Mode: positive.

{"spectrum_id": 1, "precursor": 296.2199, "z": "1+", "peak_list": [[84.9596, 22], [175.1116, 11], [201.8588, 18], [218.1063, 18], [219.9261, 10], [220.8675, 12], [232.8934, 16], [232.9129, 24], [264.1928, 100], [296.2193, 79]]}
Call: Mass differences fit CH4O to 264.1928. No confident formula. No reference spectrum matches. RT = 845 s

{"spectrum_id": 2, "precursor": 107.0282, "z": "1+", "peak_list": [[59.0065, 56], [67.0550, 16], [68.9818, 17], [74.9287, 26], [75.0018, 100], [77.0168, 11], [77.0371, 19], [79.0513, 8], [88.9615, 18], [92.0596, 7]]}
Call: Mass differences fit CH2O to 77.0168, CH4O to 75.0018. No confident formula. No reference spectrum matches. RT = 846 s

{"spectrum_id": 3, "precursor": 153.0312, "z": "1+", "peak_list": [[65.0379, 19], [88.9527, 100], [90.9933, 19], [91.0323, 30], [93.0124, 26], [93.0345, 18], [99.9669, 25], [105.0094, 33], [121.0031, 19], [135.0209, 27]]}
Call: Mass differences fit H2O to 135.0209. No confident formula. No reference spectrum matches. RT = 847 s

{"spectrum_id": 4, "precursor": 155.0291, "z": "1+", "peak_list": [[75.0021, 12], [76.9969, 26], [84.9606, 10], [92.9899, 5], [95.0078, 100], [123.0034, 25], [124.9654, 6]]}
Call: Mass differences fit CH4O to 123.0034, C2H4O2 to 95.0078. No confident formula. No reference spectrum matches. RT = 847 s

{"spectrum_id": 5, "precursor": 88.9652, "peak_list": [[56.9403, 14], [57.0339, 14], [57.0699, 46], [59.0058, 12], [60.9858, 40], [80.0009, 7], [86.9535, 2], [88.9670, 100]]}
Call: Reads as inorganic or metal-containing ion. RT = 847 s

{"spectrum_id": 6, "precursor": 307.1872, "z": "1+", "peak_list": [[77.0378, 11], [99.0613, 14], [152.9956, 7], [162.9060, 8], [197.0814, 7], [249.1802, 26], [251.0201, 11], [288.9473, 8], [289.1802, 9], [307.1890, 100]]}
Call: No confident formula. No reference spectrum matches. RT = 849 s

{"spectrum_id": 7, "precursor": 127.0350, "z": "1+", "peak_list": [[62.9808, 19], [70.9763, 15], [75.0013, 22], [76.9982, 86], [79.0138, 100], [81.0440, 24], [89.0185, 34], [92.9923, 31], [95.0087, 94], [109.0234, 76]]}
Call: Probably not a sample metabolite as such: magnesium adduct ion, MgC3H7N2O2+. RT = 849 s

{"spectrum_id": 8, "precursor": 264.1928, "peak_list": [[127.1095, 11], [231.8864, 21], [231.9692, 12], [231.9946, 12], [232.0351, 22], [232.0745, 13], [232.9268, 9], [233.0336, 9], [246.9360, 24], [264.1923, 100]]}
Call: Best ion formula, uncertain: C14H27NNaO2+. This ion alone may not settle the call. RT = 850 s

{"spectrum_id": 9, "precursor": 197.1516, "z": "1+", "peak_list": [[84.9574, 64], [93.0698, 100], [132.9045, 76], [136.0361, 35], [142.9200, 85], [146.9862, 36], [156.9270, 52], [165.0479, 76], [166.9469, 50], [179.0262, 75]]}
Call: Best ion formula, uncertain: C12H21O2+. This scan alone may not settle the call. Much of the strong signal is not assigned to this ion. RT = 854 s

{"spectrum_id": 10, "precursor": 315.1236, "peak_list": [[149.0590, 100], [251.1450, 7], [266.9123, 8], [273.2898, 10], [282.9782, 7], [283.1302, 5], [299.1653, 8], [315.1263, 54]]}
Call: Likely formula C18H18O5 ([M+H]+, ion C18H19O5+). This scan alone may not settle the call. RT = 855 s.
Annotated peaks: 149.0590 = C9H9O2+; 315.1263 = precursor
Candidates for C18H18O5 [M+H]+, with the chance of each: Diethylene glycol dibenzoate, O=C(OCCOCCOC(=O)c1ccccc1)c1ccccc1 0.26; other 0.74

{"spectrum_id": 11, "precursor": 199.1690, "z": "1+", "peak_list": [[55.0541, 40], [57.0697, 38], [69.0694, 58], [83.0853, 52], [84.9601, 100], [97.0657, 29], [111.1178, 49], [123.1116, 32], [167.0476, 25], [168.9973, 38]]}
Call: Best ion formula, uncertain: C12H23O2+. Much of the strong signal is not assigned to this ion. RT = 858 s

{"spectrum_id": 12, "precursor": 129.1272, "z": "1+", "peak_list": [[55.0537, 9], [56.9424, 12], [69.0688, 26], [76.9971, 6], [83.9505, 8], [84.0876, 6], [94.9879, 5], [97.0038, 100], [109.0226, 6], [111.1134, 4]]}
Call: Likely formula C8H16O ([M+H]+, ion C8H17O+). Much of the strong signal is not assigned to this ion. RT = 860 s

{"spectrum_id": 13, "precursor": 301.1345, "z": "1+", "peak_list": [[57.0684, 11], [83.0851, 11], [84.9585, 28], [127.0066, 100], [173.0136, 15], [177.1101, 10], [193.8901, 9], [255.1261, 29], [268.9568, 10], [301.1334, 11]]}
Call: Mass differences fit CH2O2 to 255.1261. No confident formula. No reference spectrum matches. RT = 860 s

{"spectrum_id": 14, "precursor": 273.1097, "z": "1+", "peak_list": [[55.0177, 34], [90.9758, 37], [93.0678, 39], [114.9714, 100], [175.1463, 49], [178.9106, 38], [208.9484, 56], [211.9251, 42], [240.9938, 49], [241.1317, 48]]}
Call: No confident formula. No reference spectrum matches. RT = 861 s

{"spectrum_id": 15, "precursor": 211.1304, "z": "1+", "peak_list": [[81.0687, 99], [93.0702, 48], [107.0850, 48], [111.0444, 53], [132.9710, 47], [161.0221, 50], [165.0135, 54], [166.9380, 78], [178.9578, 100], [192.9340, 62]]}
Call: No confident formula. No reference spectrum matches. RT = 862 s

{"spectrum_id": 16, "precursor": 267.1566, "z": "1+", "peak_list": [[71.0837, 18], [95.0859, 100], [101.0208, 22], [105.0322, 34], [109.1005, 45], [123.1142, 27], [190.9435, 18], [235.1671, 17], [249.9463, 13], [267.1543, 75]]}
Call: Best ion formula, uncertain: C13H24NaO4+. This ion alone may not settle the call. RT = 863 s.
Annotated peaks: 71.0837 = C5H11+; 95.0859 = C7H11+; 101.0208 = C2H6NaO3+; 267.1543 = precursor

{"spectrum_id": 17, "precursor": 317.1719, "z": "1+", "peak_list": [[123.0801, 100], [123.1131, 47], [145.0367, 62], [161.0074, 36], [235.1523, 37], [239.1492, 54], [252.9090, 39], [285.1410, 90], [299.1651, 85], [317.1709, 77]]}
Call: No confident formula. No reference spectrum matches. RT = 866 s

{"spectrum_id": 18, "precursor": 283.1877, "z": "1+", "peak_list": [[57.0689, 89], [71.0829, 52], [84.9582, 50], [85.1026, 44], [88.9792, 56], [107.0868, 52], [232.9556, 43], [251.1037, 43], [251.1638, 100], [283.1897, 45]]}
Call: No confident formula. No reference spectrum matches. RT = 868 s

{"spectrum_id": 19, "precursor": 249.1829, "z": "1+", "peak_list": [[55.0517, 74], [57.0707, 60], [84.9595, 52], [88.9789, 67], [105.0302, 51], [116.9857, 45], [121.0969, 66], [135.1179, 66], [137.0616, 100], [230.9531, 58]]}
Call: No confident formula. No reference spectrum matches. RT = 870 s

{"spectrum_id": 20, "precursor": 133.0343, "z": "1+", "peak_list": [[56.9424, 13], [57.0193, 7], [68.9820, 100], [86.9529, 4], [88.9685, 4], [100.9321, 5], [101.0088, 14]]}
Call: Probably not a sample metabolite as such: magnesium adduct ion, MgC3H9O4+. RT = 870 s

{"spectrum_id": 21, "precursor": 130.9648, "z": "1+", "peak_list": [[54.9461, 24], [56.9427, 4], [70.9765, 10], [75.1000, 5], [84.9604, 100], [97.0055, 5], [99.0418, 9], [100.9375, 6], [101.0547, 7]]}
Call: Reads as inorganic or metal-containing ion. RT = 870 s

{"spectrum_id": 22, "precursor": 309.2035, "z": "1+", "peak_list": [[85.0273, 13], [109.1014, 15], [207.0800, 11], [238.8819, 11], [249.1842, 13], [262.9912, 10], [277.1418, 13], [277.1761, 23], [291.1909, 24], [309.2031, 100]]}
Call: Mass differences fit H2O to 291.1909, CH4O to 277.1761, C2H4O2 to 249.1842. Tentative formulas, best first: C13H29N2O6+, score 0.20. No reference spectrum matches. RT = 876 s

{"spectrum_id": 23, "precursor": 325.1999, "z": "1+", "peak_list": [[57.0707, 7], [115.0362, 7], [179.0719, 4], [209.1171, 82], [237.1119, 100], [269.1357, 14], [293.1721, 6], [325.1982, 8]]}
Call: Likely formula C18H28O5 ([M+H]+, ion C18H29O5+). RT = 877 s.
Annotated peaks: 57.0707 = C4H9+; 179.0719 = C10H11O3+; 209.1171 = C12H17O3+; 237.1119 = C13H17O4+ loss of C5H12O; 269.1357 = C14H21O5+ loss of C4H8; 293.1721 = C17H25O4+ loss of CH4O; 325.1982 = precursor

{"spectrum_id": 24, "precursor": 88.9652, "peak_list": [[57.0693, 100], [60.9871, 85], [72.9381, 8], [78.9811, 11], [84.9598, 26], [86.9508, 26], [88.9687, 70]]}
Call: Reads as inorganic or metal-containing ion. RT = 878 s

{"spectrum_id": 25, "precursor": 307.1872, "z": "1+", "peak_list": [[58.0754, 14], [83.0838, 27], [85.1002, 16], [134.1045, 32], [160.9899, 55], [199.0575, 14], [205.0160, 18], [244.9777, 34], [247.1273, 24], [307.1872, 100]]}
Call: Best ion formula, uncertain: C18H27O4+. This ion alone may not settle the call. Much of the strong signal is not assigned to this ion. RT = 880 s

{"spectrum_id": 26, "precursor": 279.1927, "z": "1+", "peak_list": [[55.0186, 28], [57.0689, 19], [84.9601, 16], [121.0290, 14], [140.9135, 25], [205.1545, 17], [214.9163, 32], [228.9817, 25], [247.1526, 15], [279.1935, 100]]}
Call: No confident formula. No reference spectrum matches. RT = 881 s

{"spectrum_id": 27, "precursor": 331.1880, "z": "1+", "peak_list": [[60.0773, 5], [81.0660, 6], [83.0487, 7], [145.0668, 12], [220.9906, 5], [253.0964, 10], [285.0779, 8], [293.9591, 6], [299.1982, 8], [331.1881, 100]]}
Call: Best ion formula, uncertain: C15H27N2O6+. The call may need more than this one scan. RT = 885 s

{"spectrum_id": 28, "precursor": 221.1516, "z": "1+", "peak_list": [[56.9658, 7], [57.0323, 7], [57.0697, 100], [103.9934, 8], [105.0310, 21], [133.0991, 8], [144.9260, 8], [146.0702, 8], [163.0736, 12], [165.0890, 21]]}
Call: Tentatively 2,6-Di-tert-butyl-1,4-benzoquinone, CC(C)(C)C1=CC(=O)C=C(C(C)(C)C)C1=O (C14H20O2, [M+H]+). This scan alone may not settle the call. RT = 886 s.
Annotated peaks: 57.0323 = C3H5O+; 57.0697 = C4H9+; 163.0736 = C10H11O2+ loss of C4H10
Candidates for C14H20O2 [M+H]+, with the chance of each: 2,6-Di-tert-butyl-1,4-benzoquinone, CC(C)(C)C1=CC(=O)C=C(C(C)(C)C)C1=O 0.55; CC(C)(C)C1=CC(=O)C(C(C)(C)C)=CC1=O 0.11; 3,5-Di-tert-butyl-o-benzoquinone, CC(C)(C)C1=CC(=O)C(=O)C(C(C)(C)C)=C1 0.04; other 0.30

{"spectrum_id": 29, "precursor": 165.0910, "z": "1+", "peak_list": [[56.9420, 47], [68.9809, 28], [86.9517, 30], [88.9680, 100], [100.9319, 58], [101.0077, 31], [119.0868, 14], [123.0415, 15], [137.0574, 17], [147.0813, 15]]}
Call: Mass differences fit H2O to 147.0813. No confident formula. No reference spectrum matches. RT = 888 s

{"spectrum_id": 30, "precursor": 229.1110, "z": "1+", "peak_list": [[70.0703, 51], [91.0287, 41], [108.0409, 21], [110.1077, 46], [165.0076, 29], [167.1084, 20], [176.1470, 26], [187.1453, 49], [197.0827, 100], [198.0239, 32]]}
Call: Mass differences fit CH4O to 197.0827. No confident formula. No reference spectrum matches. RT = 892 s

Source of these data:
Instrument: 6545 Q-TOF LC/MS
Run type: blank
Dataset: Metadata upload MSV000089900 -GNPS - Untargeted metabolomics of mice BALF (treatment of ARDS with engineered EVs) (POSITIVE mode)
Tags: BALF, Mouse, ARDS, Extracellular vesicles
